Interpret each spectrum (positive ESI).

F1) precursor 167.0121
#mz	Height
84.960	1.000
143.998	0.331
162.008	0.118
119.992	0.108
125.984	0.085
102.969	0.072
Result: Likely inorganic or metal-containing ion. Elutes at 616 s.

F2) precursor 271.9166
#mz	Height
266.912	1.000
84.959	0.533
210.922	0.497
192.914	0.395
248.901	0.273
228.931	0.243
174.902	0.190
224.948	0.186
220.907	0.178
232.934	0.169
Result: Likely inorganic or metal-containing ion. Elutes at 617 s.

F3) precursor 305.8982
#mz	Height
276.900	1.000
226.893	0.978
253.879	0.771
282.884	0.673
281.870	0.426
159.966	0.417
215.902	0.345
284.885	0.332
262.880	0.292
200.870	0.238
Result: Likely inorganic or metal-containing ion. Elutes at 621 s.

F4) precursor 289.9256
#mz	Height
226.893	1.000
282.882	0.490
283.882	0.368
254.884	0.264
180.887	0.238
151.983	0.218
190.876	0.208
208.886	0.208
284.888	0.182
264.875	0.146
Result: Likely inorganic or metal-containing ion. Elutes at 621 s.

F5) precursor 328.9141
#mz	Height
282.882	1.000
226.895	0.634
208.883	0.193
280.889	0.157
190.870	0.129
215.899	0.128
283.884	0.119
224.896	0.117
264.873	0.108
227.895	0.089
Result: Likely inorganic or metal-containing ion. Elutes at 622 s.

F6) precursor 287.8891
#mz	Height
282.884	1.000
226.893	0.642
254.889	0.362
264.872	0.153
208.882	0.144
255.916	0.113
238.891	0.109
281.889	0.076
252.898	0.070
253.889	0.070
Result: Likely inorganic or metal-containing ion. Elutes at 623 s.

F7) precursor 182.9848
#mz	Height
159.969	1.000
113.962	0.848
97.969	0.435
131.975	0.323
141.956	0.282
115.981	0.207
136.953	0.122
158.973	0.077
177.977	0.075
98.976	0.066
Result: Likely inorganic or metal-containing ion. Elutes at 625 s.

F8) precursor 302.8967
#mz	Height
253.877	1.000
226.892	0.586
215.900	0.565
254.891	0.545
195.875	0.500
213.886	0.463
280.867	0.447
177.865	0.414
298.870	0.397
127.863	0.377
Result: Likely inorganic or metal-containing ion. Elutes at 626 s.

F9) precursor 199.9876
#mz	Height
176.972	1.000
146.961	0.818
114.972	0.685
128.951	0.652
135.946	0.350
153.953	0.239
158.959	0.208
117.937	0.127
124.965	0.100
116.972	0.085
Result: Likely inorganic or metal-containing ion. Elutes at 627 s.

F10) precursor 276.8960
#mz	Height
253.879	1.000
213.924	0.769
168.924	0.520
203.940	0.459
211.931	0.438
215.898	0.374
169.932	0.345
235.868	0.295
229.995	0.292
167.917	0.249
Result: Likely inorganic or metal-containing ion. Elutes at 630 s.

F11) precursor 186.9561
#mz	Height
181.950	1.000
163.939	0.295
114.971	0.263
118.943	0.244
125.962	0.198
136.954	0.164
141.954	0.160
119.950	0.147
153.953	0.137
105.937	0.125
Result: Likely inorganic or metal-containing ion. Elutes at 632 s.

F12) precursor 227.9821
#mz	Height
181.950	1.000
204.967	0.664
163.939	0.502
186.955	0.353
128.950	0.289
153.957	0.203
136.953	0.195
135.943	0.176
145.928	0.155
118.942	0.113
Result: Likely inorganic or metal-containing ion. Elutes at 632 s.

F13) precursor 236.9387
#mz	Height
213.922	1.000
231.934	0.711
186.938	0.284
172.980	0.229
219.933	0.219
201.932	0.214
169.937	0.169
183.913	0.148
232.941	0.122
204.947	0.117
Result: Likely inorganic or metal-containing ion. Elutes at 633 s.

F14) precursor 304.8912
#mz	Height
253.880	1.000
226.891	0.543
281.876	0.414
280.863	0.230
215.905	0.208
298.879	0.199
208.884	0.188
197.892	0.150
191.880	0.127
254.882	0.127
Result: Likely inorganic or metal-containing ion. Elutes at 636 s.

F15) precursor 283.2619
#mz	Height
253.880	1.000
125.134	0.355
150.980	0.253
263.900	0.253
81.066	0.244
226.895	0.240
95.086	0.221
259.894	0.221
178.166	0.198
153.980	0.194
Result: Small ions: 95.086 C7H11+. Elutes at 647 s.

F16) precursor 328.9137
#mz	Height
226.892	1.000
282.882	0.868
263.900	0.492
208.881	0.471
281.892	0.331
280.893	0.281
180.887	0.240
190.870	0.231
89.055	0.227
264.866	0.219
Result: Likely inorganic or metal-containing ion. Elutes at 654 s.

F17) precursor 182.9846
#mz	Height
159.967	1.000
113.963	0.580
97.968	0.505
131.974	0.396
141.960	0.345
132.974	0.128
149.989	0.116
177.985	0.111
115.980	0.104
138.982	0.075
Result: Likely inorganic or metal-containing ion. Elutes at 660 s.

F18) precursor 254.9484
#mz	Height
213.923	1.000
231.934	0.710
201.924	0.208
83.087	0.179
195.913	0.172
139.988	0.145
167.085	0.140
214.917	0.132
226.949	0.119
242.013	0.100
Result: Likely inorganic or metal-containing ion. Elutes at 661 s.

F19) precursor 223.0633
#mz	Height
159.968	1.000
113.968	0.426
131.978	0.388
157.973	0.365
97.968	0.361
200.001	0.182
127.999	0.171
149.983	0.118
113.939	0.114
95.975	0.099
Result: Likely inorganic or metal-containing ion. Elutes at 663 s.

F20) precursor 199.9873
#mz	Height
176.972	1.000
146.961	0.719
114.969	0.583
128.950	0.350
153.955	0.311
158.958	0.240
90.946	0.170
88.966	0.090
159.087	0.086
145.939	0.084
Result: Likely inorganic or metal-containing ion. Elutes at 669 s.

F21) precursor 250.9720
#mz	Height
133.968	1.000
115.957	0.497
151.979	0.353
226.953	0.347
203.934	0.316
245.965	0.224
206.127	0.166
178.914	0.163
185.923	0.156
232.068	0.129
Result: Likely inorganic or metal-containing ion. Elutes at 674 s.

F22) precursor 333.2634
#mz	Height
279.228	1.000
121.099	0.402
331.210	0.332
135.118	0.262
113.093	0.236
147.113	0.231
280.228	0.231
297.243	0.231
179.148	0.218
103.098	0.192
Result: Best ion formula, uncertain: C18H37O5+. Some main peaks are unassigned, so the spectrum may be mixed. Elutes at 693 s.

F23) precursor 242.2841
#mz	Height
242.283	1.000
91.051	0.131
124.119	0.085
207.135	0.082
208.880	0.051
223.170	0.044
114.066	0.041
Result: Best ion formula, uncertain: C16H36N+. Elutes at 696 s.

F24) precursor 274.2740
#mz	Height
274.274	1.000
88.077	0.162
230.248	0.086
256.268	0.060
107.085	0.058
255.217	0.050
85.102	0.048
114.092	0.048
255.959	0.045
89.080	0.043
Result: Composition C16H36NO2+; not identified further. Elutes at 701 s.

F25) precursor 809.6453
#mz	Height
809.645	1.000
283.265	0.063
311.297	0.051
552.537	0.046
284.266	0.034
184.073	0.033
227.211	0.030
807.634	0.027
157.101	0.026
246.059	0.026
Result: Small ions: 157.101 C12H13+. Elutes at 702 s.

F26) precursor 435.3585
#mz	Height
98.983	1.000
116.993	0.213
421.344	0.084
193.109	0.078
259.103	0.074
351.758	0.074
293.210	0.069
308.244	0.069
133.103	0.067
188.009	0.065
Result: Tentatively Tris(2-ethylhexyl)phosphate, CCCCC(CC)COP(=O)(OCC(CC)CCCC)OCC(CC)CCCC or a related isomer (C24H51O4P, [M+H]+). Likely class: Organic phosphoric acids and derivatives. Elutes at 704 s.
Candidates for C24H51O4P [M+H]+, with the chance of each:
0.39 Tris(2-ethylhexyl)phosphate, CCCCC(CC)COP(=O)(OCC(CC)CCCC)OCC(CC)CCCC
0.06 didodecyl hydrogen phosphate, CCCCCCCCCCCCOP(=O)(O)OCCCCCCCCCCCC
0.05 trioctyl phosphate, CCCCCCCCOP(=O)(OCCCCCCCC)OCCCCCCCC
0.50 other
Assigned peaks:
98.983 = H4O4P+

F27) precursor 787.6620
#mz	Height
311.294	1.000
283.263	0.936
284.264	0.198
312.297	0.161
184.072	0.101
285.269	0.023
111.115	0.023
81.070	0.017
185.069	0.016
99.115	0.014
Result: Tentatively CCCCCCCCCCCCCCCCCC(=O)OCCOCCOCCOCCOCCOCCOC(=O)CCCCCCCCCCCCCCC or a related isomer (C46H90O9, [M+H]+). Elutes at 714 s.
Candidates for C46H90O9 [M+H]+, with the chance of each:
0.38 CCCCCCCCCCCCCCCCCC(=O)OCCOCCOCCOCCOCCOCCOC(=O)CCCCCCCCCCCCCCC
0.62 other
Assigned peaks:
184.072 = C9H12O4+•
283.263 = C18H35O2+
311.294 = C20H39O2+

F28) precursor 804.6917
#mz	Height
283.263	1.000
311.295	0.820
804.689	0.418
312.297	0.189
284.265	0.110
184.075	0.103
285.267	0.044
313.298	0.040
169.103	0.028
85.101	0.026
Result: Best ion formula, uncertain: C46H94NO9+. This ion alone may not settle the call. Elutes at 715 s.

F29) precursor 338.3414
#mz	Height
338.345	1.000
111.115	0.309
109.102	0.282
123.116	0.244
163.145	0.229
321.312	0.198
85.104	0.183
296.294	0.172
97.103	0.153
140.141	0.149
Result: Precursor loses C3H6 to 296.294. Small ions: 123.116 C9H15+. Elutes at 722 s.

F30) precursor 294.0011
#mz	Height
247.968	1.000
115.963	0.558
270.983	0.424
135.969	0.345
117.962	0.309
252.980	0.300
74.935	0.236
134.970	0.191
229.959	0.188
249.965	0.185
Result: Likely inorganic or metal-containing ion. Elutes at 761 s.

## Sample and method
Sample origin: Homo sapiens
Instrument: maXis
Sample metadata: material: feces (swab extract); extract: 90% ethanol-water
Study: AMG Veg 500 09222016
Keywords: fecal, American Gut, plant eaters
Accession: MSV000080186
